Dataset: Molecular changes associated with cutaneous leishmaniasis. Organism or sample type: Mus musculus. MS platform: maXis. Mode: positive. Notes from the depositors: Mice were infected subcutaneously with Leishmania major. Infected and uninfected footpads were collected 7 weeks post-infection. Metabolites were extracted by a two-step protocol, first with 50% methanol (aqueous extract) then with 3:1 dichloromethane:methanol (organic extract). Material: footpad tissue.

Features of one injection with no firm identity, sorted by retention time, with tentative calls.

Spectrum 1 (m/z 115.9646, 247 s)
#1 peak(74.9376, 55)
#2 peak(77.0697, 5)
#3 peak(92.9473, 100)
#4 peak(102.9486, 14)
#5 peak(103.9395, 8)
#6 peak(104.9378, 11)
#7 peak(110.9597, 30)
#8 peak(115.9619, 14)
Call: Reads as inorganic or metal-containing ion.

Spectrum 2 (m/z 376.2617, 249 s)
#1 peak(93.0711, 6) C7H9+
#2 peak(98.9849, 4)
#3 peak(124.0881, 16) C6H10N3+
#4 peak(125.0728, 14) C6H9N2O+
#5 peak(134.0662, 5)
#6 peak(134.9621, 4)
#7 peak(150.0918, 4) C9H12NO+
#8 peak(152.9960, 5)
#9 peak(176.0974, 5)
#10 peak(177.1223, 5) C7H17N2O3+
#11 peak(200.0191, 5)
#12 peak(208.1443, 11) C11H18N3O+
#13 peak(209.1252, 19)
#14 peak(210.1407, 6)
#15 peak(218.1359, 6)
#16 peak(228.2021, 5)
#17 peak(275.1736, 13) C16H23N2O2+
#18 peak(292.2037, 32)
#19 peak(293.1891, 15)
#20 peak(298.2767, 4)
#21 peak(302.1878, 26) C17H24N3O2+ (C4H10O lost)
#22 peak(376.2610, 100) C21H34N3O3+ precursor
Call: Best ion formula, uncertain: C21H34N3O3+. This scan alone may not settle the call.
Ranked candidates for C21H33N3O3 [M+H]+: CC(C)(C)C(=O)Nc1cc(NC(=O)C(C)(C)C)cc(NC(=O)C(C)(C)C)c1 0.25; none of these 0.75

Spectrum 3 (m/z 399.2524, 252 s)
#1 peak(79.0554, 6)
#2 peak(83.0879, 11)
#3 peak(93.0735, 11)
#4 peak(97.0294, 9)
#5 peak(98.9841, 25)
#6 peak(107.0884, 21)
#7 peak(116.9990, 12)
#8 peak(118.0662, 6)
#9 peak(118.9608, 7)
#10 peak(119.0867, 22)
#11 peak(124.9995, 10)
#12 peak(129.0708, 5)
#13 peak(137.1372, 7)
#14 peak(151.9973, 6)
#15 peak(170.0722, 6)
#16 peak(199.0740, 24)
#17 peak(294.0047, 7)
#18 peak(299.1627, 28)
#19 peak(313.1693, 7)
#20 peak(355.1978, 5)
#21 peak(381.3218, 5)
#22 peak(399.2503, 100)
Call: Tentatively Tri(butoxyethyl)phosphate, CCCCOCCOP(=O)(OCCOCCCC)OCCOCCCC (C18H39O7P, [M+H]+).

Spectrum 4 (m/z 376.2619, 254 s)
#1 peak(97.0321, 8)
#2 peak(103.0556, 9) C8H7+
#3 peak(106.0686, 11)
#4 peak(107.0460, 10) C2H7N2O3+
#5 peak(120.0902, 9)
#6 peak(125.0708, 22) C6H9N2O+
#7 peak(126.0549, 17) C6H8NO2+
#8 peak(143.9861, 12)
#9 peak(176.0944, 8)
#10 peak(179.0761, 10)
#11 peak(191.1220, 12)
#12 peak(208.1446, 19) C11H18N3O+
#13 peak(209.1300, 52) C11H17N2O2+
#14 peak(218.1343, 8)
#15 peak(235.1522, 13)
#16 peak(260.1509, 9)
#17 peak(275.1771, 16) C16H23N2O2+
#18 peak(292.2022, 25) C16H26N3O2+ (C5H8O lost)
#19 peak(293.1900, 15)
#20 peak(302.1873, 30) C17H24N3O2+ (C4H10O lost)
#21 peak(343.2307, 9)
#22 peak(376.2588, 100) C21H34N3O3+ precursor
Call: Best ion formula, uncertain: C21H34N3O3+.
Ranked candidates for C21H33N3O3 [M+H]+: CC(C)(C)C(=O)Nc1cc(NC(=O)C(C)(C)C)cc(NC(=O)C(C)(C)C)c1 0.38; none of these 0.62

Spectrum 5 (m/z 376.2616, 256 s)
#1 peak(105.1052, 5)
#2 peak(107.0494, 8) C7H7O+
#3 peak(123.1194, 5)
#4 peak(125.0734, 13)
#5 peak(181.1095, 5)
#6 peak(191.1184, 6) C11H15N2O+
#7 peak(195.1129, 7) C10H15N2O2+
#8 peak(208.1382, 6)
#9 peak(209.1309, 27) C11H17N2O2+
#10 peak(210.1365, 8)
#11 peak(219.1234, 6)
#12 peak(221.1379, 6)
#13 peak(235.1528, 7)
#14 peak(250.1671, 6)
#15 peak(271.8384, 5)
#16 peak(275.1797, 8)
#17 peak(292.2084, 13)
#18 peak(293.1949, 8)
#19 peak(302.1904, 23) C17H24N3O2+ (C4H10O lost)
#20 peak(343.2278, 6)
#21 peak(358.2502, 5) C21H32N3O2+ (H2O lost)
#22 peak(376.2614, 100) C21H34N3O3+ precursor
Call: Best ion formula, uncertain: C21H34N3O3+. This scan alone may not settle the call.
Ranked candidates for C21H33N3O3 [M+H]+: CC(C)(C)C(=O)Nc1cc(NC(=O)C(C)(C)C)cc(NC(=O)C(C)(C)C)c1 0.27; none of these 0.73

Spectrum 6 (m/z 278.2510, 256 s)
#1 peak(79.0553, 88) C6H7+
#2 peak(80.0622, 12)
#3 peak(81.0714, 66) C6H9+
#4 peak(83.0871, 14) C6H11+
#5 peak(91.0543, 59) C7H7+
#6 peak(93.0710, 19) C7H9+
#7 peak(95.0857, 44) C7H11+
#8 peak(99.0849, 15)
#9 peak(100.0777, 12) C5H10NO+
#10 peak(106.0746, 12)
#11 peak(107.0883, 23)
#12 peak(109.1018, 23) C8H13+
#13 peak(121.0356, 38)
#14 peak(121.1034, 28)
#15 peak(133.0993, 21)
#16 peak(135.0820, 14) C9H11O+
#17 peak(136.9340, 19)
#18 peak(137.1332, 13) C10H17+
#19 peak(149.0242, 100)
#20 peak(165.1246, 13)
#21 peak(207.9751, 13)
#22 peak(221.2295, 12)
Call: The ion is C18H32NO+. This scan alone may not settle the call.

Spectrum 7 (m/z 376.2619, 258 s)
#1 peak(80.9085, 7)
#2 peak(84.0834, 6)
#3 peak(91.0563, 10)
#4 peak(125.0708, 16) C6H9N2O+
#5 peak(126.0531, 13)
#6 peak(131.0542, 6)
#7 peak(134.0727, 6)
#8 peak(143.0862, 10) C11H11+
#9 peak(153.0592, 6)
#10 peak(195.1191, 15) C15H15+
#11 peak(196.1382, 6)
#12 peak(207.1215, 8)
#13 peak(208.1461, 11)
#14 peak(209.1292, 16) C11H17N2O2+
#15 peak(218.1336, 8)
#16 peak(245.1747, 7)
#17 peak(263.1738, 9) C15H23N2O2+
#18 peak(274.1919, 6) C16H24N3O+
#19 peak(275.1776, 7) C16H23N2O2+
#20 peak(293.1908, 18)
#21 peak(302.1814, 14)
#22 peak(376.2610, 100) C21H34N3O3+ precursor
Call: Best ion formula, uncertain: C21H34N3O3+. This scan alone may not settle the call.
Ranked candidates for C21H33N3O3 [M+H]+: CC(C)(C)C(=O)Nc1cc(NC(=O)C(C)(C)C)cc(NC(=O)C(C)(C)C)c1 0.27; none of these 0.73

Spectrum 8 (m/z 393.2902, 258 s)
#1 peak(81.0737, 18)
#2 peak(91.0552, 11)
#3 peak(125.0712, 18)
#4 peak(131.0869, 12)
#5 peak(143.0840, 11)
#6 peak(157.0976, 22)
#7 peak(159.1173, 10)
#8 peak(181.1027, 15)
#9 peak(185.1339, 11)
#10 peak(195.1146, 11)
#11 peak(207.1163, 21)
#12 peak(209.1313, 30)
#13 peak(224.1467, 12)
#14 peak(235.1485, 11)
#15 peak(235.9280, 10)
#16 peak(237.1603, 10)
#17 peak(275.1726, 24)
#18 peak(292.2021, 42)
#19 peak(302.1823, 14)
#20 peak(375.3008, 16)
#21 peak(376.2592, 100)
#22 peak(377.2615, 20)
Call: Unknown.

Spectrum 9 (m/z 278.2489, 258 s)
#1 peak(79.0551, 12) C6H7+
#2 peak(81.0700, 53) C6H9+
#3 peak(83.0505, 9) C5H7O+
#4 peak(86.0599, 11) C4H8NO+
#5 peak(86.0988, 9)
#6 peak(91.0534, 15) C7H7+
#7 peak(93.0689, 31) C7H9+
#8 peak(95.0851, 100) C7H11+
#9 peak(105.0453, 17)
#10 peak(107.0828, 15)
#11 peak(109.1004, 14) C8H13+
#12 peak(119.0861, 16) C9H11+
#13 peak(121.0339, 12)
#14 peak(133.0653, 8) C9H9O+
#15 peak(136.9244, 9)
#16 peak(143.0851, 8) C11H11+
#17 peak(148.9948, 9)
#18 peak(149.0231, 43)
#19 peak(154.9447, 12)
#20 peak(172.9526, 8)
#21 peak(184.0731, 9)
#22 peak(195.1820, 9)
Call: The ion is C18H32NO+. This scan alone may not settle the call.

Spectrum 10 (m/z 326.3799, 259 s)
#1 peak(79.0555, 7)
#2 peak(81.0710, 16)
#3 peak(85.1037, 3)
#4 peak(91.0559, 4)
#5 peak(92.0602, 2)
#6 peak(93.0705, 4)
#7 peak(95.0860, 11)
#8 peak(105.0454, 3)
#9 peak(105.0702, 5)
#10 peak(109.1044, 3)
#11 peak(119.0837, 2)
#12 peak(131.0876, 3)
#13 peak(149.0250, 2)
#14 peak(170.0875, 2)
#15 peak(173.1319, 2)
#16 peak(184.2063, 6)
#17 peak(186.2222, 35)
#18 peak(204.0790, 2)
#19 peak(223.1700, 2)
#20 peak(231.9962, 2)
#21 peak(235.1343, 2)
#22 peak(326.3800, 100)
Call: Tentatively Didecyl-dimethylammonium, CCCCCCCCCC[N+](C)(C)CCCCCCCCCC or a related isomer (C22H48N, [M]+).

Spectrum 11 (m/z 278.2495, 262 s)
#1 peak(79.0543, 55) C6H7+
#2 peak(80.0579, 14)
#3 peak(81.0699, 100) C6H9+
#4 peak(83.0525, 16)
#5 peak(83.0855, 12) C6H11+
#6 peak(91.0540, 25) C7H7+
#7 peak(93.0689, 44) C7H9+
#8 peak(95.0848, 74) C7H11+
#9 peak(100.0768, 19) C5H10NO+
#10 peak(105.0444, 23)
#11 peak(105.0697, 24) C8H9+
#12 peak(106.0780, 16)
#13 peak(107.0857, 25) C8H11+
#14 peak(109.0994, 26)
#15 peak(119.0876, 20) C9H11+
#16 peak(121.1000, 20) C9H13+
#17 peak(133.1036, 28)
#18 peak(135.1175, 12) C10H15+
#19 peak(136.9314, 13)
#20 peak(149.0221, 17)
#21 peak(261.2199, 31) C18H29O+ (NH3 lost)
#22 peak(278.2462, 21) C18H32NO+ precursor
Call: C18H32NO+; most likely C18H31NO as [M+H]+. No structure assigned.

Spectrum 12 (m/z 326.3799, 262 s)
#1 peak(81.0713, 20)
#2 peak(85.1023, 4) C6H13+
#3 peak(93.0700, 3)
#4 peak(94.0737, 4)
#5 peak(95.0866, 13)
#6 peak(99.0659, 3)
#7 peak(105.0681, 4)
#8 peak(121.1050, 4)
#9 peak(125.0005, 6)
#10 peak(133.9776, 4)
#11 peak(135.0798, 3)
#12 peak(135.1238, 5)
#13 peak(139.1136, 4)
#14 peak(168.0932, 4)
#15 peak(171.0794, 3)
#16 peak(173.9238, 3)
#17 peak(184.2077, 5) C12H26N+
#18 peak(186.1965, 3)
#19 peak(186.2237, 51) C12H28N+
#20 peak(294.2155, 4)
#21 peak(310.3084, 4)
#22 peak(326.3796, 100) C22H48N+ precursor
Call: Tentatively Didecyl-dimethylammonium, CCCCCCCCCC[N+](C)(C)CCCCCCCCCC or a related isomer (C22H48N, [M]+).
Ranked candidates for C22H48N [M]+: Didecyl-dimethylammonium, CCCCCCCCCC[N+](C)(C)CCCCCCCCCC 0.58; none of these 0.42

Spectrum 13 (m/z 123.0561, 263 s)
#1 peak(78.0345, 16) C5H4N+ (CH3NO lost)
#2 peak(79.0381, 2)
#3 peak(80.0497, 100) C5H6N+ (HNCO lost)
#4 peak(81.0556, 2)
#5 peak(83.0612, 4)
#6 peak(96.0457, 14) C5H6NO+ (HCN lost)
#7 peak(106.0286, 10) C6H4NO+ (NH3 lost)
#8 peak(119.9589, 2)
#9 peak(123.0557, 95) C6H7N2O+ precursor
Call: [M+H]+ of C6H6N2O, probably Nicotinamide, NC(=O)c1cccnc1. Likely class: Pyridines and derivatives.
Ranked candidates for C6H6N2O [M+H]+: Nicotinamide, NC(=O)c1cccnc1 0.90; none of these 0.10

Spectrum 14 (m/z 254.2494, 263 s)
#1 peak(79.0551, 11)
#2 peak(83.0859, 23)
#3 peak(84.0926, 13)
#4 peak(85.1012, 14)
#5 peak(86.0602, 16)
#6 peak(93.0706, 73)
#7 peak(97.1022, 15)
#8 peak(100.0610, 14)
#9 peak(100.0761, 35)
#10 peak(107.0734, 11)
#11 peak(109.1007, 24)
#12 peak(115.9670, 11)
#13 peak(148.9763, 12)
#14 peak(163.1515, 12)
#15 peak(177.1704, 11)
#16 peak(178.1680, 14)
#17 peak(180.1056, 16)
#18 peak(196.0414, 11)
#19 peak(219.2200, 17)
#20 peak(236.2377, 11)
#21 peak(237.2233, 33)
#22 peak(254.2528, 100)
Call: Precursor loses NH3 to 237.2233, H2O to 236.2377. Formula candidates: C16H32NO+, score 0.81. Assuming C16H32NO+: peaks explained: 237.2233 C16H29O+, 236.2377 C16H30N+, 109.1007 C8H13+, 100.0761 C5H10NO+, 97.1022 C7H13+, 93.0706 C7H9+, 86.0602 C4H8NO+, 85.1012 C6H13+, 83.0859 C6H11+, 79.0551 C6H7+.

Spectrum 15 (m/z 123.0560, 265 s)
#1 peak(78.0341, 22) C5H4N+ (CH3NO lost)
#2 peak(80.0499, 56) C5H6N+ (HNCO lost)
#3 peak(81.0521, 4)
#4 peak(83.0607, 2)
#5 peak(95.0597, 1)
#6 peak(96.0461, 11) C5H6NO+ (HCN lost)
#7 peak(99.9486, 1)
#8 peak(106.0294, 4) C6H4NO+ (NH3 lost)
#9 peak(123.0555, 100) C6H7N2O+ precursor
Call: [M+H]+ of C6H6N2O, probably Nicotinamide, NC(=O)c1cccnc1. Likely class: Pyridines and derivatives.
Ranked candidates for C6H6N2O [M+H]+: Nicotinamide, NC(=O)c1cccnc1 0.90; none of these 0.10

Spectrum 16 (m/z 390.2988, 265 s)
#1 peak(79.0537, 16) C6H7+
#2 peak(81.0703, 100) C6H9+
#3 peak(91.0538, 52) C7H7+
#4 peak(95.0865, 44) C7H11+
#5 peak(107.0880, 16)
#6 peak(109.1031, 40) C8H13+
#7 peak(120.0868, 20)
#8 peak(129.0719, 16) C10H9+
#9 peak(140.9223, 15)
#10 peak(142.0660, 16) C10H8N+
#11 peak(143.0835, 15)
#12 peak(145.0650, 15) C10H9O+
#13 peak(155.0846, 20) C12H11+
#14 peak(155.1060, 47) C9H15O2+
#15 peak(171.1157, 16) C13H15+
#16 peak(197.1341, 17) C15H17+
#17 peak(211.1555, 25)
#18 peak(220.1269, 17)
#19 peak(261.1654, 18)
#20 peak(302.1875, 35)
#21 peak(376.2620, 80)
#22 peak(377.2520, 16)
Call: Best ion formula, uncertain: C24H40NO3+. This scan alone may not settle the call.

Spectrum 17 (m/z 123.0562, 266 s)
#1 peak(78.0344, 14) C5H4N+ (CH3NO lost)
#2 peak(79.0383, 3)
#3 peak(80.0495, 100) C5H6N+ (HNCO lost)
#4 peak(81.0534, 4)
#5 peak(95.0597, 3)
#6 peak(96.0439, 14) C5H6NO+ (HCN lost)
#7 peak(123.0558, 92) C6H7N2O+ precursor
Call: [M+H]+ of C6H6N2O, probably Nicotinamide, NC(=O)c1cccnc1. Likely class: Pyridines and derivatives.
Ranked candidates for C6H6N2O [M+H]+: Nicotinamide, NC(=O)c1cccnc1 0.90; none of these 0.10

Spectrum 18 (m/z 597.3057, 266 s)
#1 peak(79.0550, 17) C6H7+
#2 peak(81.0330, 15) C5H5O+
#3 peak(81.0704, 78) C6H9+
#4 peak(83.0853, 9) C6H11+
#5 peak(91.0536, 10) C7H7+
#6 peak(93.0689, 22) C7H9+
#7 peak(95.0858, 44) C7H11+
#8 peak(98.9836, 90) H4O4P+
#9 peak(104.1073, 8)
#10 peak(105.0703, 9) C8H9+
#11 peak(107.0851, 13) C8H11+
#12 peak(109.1009, 25) C8H13+
#13 peak(121.1023, 14) C9H13+
#14 peak(135.1174, 8) C10H15+
#15 peak(155.0110, 20) C3H8O5P+
#16 peak(184.0717, 15)
#17 peak(263.2379, 10) C18H31O+
#18 peak(277.2203, 7)
#19 peak(335.0717, 9) C9H20O11P+
#20 peak(335.2524, 13)
#21 peak(337.2744, 100) C21H37O3+
#22 peak(338.2772, 29)
Call: A weak lead: LPI 18:2, C27H49O12P, [M+H]+.

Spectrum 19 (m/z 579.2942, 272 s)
#1 peak(79.0573, 12)
#2 peak(81.0333, 25) C5H5O+
#3 peak(81.0707, 50) C6H9+
#4 peak(91.0505, 11)
#5 peak(95.0847, 43) C7H11+
#6 peak(96.0900, 11)
#7 peak(98.9847, 100) H4O4P+
#8 peak(105.0710, 14) C8H9+
#9 peak(109.1016, 31) C8H13+
#10 peak(119.0858, 17) C9H11+
#11 peak(121.1010, 13) C9H13+
#12 peak(125.0000, 30) C2H6O4P+
#13 peak(133.1021, 12) C10H13+
#14 peak(154.1287, 15)
#15 peak(155.0106, 76) C3H8O5P+
#16 peak(179.1848, 8)
#17 peak(184.0729, 24)
#18 peak(263.2365, 12) C18H31O+
#19 peak(337.2738, 28) C21H37O3+
#20 peak(575.4088, 19)
#21 peak(576.4142, 37)
#22 peak(577.4090, 19)
Call: A weak lead: LPI 18:2, C27H49O12P, [M+H-H2O]+. This ion alone may not settle the call.

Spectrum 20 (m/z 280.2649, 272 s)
#1 peak(79.0551, 38) C6H7+
#2 peak(81.0703, 100) C6H9+
#3 peak(83.0502, 8) C5H7O+
#4 peak(83.0862, 32) C6H11+
#5 peak(86.0613, 13) C4H8NO+
#6 peak(91.0550, 26) C7H7+
#7 peak(93.0711, 27) C7H9+
#8 peak(95.0520, 7)
#9 peak(95.0860, 62) C7H11+
#10 peak(97.0648, 10) C6H9O+
#11 peak(97.1018, 10) C7H13+
#12 peak(98.0973, 7) C6H12N+
#13 peak(105.0695, 14) C8H9+
#14 peak(107.0853, 11) C8H11+
#15 peak(109.1017, 31) C8H13+
#16 peak(119.0855, 13) C9H11+
#17 peak(121.1009, 8) C9H13+
#18 peak(123.1173, 7) C9H15+
#19 peak(147.1171, 7) C11H15+
#20 peak(263.2350, 16) C18H31O+ (NH3 lost)
#21 peak(264.2436, 9)
#22 peak(280.2657, 20) C18H34NO+ precursor
Call: The ion is C18H34NO+.

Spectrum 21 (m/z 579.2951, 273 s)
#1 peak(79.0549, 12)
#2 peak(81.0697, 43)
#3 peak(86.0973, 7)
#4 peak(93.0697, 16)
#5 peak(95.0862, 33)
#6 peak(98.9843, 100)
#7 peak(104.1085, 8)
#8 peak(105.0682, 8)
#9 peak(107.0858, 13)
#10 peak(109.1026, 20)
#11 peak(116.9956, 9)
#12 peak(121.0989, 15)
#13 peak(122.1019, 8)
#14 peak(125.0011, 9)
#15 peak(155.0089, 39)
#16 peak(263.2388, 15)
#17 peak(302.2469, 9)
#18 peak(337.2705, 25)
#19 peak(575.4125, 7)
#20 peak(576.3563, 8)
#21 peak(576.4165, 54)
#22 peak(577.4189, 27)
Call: Fragments with one fitting formula: 109.1026 C8H13+, 104.1085 C5H14NO+, 95.0862 C7H11+, 86.0973 C5H12N+, 79.0549 C6H7+.

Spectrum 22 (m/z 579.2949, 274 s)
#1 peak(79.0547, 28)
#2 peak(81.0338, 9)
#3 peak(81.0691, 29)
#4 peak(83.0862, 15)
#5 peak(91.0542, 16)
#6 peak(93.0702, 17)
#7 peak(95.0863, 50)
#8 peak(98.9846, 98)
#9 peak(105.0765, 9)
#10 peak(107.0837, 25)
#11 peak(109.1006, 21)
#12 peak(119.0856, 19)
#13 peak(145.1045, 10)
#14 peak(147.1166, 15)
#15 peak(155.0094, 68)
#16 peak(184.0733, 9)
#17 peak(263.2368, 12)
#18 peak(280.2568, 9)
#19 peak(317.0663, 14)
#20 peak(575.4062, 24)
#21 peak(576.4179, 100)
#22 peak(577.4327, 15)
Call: Fragments with one fitting formula: 95.0863 C7H11+, 83.0862 C6H11+.
